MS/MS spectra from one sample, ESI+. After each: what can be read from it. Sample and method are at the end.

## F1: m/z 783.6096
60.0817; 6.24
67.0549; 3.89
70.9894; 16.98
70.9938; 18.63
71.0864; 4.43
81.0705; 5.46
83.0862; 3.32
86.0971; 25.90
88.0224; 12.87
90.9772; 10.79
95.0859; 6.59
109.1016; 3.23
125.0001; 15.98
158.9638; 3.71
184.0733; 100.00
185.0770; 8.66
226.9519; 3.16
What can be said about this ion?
Fragments with one fitting formula: 95.0859 C7H11+, 86.0971 C5H12N+, 81.0705 C6H9+. Eluted at 1434 s.

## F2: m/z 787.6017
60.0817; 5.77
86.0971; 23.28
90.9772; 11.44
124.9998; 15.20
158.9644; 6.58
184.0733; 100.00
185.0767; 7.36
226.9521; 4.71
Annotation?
Best ion formula, uncertain: C44H85NO8P+. Likely class: Glycerophospholipids. What was isolated is the M+1 isotope of that ion. Estimated probability 0.90. Eluted at 1447 s.

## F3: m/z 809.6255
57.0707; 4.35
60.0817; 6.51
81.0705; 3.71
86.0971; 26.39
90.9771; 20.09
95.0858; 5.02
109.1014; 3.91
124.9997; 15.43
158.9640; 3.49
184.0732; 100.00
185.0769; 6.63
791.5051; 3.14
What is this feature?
Fragments with one fitting formula: 95.0858 C7H11+, 86.0971 C5H12N+. Eluted at 1447 s.

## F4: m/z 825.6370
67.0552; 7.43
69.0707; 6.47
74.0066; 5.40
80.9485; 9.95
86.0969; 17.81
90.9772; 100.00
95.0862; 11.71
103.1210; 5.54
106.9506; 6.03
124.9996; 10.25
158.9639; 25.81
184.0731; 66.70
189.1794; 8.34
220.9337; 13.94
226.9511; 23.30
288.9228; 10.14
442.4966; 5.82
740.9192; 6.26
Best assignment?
Fragments with one fitting formula: 95.0862 C7H11+, 86.0969 C5H12N+. Eluted at 1483 s.

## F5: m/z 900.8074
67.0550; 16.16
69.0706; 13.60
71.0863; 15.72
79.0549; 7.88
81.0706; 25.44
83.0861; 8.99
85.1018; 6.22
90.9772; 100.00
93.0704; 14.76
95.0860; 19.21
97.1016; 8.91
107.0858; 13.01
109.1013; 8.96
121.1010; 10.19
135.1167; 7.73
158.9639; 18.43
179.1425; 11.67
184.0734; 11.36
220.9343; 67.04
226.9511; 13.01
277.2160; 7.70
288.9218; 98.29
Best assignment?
Fragments with one fitting formula: 109.1013 C8H13+, 107.0858 C8H11+, 97.1016 C7H13+, 95.0860 C7H11+, 93.0704 C7H9+, 85.1018 C6H13+, 83.0861 C6H11+, 81.0706 C6H9+, 79.0549 C6H7+, 71.0863 C5H11+, 69.0706 C5H9+, 67.0550 C5H7+. Eluted at 1490 s.

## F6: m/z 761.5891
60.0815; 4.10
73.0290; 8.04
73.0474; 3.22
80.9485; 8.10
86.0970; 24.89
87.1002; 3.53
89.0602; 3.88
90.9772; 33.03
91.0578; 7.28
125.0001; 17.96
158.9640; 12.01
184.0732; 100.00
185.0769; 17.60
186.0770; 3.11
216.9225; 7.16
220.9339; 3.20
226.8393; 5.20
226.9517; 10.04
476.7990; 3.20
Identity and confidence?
Fragments with one fitting formula: 86.0970 C5H12N+, 73.0290 C3H5O2+. Eluted at 1528 s.

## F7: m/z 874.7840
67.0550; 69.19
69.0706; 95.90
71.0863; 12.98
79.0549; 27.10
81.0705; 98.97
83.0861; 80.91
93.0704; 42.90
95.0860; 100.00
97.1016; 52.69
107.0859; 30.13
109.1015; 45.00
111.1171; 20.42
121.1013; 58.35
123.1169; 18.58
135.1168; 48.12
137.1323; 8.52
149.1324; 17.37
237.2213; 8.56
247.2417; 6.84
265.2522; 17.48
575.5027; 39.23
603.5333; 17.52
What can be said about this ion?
Best ion formula, uncertain: C55H104NO6+. Eluted at 1638 s.
Fragment ions: 67.0550: C5H7+; 69.0706: C5H9+; 71.0863: C5H11+; 79.0549: C6H7+; 81.0705: C6H9+; 83.0861: C6H11+; 93.0704: C7H9+; 95.0860: C7H11+; 97.1016: C7H13+; 107.0859: C8H11+; 109.1015: C8H13+; 111.1171: C8H15+; 137.1323: C10H17+; 237.2213: C16H29O+

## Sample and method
Organism listed for the study: Homo sapiens
MS platform: Q Exactive Plus
Study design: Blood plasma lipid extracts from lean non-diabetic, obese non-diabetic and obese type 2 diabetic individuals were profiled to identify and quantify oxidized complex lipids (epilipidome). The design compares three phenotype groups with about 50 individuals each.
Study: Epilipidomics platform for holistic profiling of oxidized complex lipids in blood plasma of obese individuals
